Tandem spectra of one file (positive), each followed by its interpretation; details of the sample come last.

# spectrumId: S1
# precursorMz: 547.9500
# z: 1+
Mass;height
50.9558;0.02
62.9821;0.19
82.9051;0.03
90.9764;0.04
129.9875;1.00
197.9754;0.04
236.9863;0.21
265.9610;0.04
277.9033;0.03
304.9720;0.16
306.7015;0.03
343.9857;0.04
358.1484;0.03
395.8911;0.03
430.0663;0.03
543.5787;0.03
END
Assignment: Likely inorganic or metal-containing ion. (p = 0.80). Elutes at 172 s.

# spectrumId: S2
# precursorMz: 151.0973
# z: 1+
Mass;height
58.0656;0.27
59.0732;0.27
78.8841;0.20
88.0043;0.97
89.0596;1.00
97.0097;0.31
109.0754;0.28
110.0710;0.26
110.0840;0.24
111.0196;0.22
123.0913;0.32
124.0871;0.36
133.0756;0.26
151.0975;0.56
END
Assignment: Best ion formula, uncertain: C7H11N4+. The call may need more than this one scan. Elutes at 173 s.

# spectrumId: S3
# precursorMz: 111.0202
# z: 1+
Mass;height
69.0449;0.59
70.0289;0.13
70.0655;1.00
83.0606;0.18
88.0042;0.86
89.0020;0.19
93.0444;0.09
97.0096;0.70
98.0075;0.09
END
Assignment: Formula: undetermined. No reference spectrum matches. Elutes at 175 s.

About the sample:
Mass spectrometer: Q Exactive
Method: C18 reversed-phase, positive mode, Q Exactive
Run type: blank
Dataset: SEED - Hyperbaric
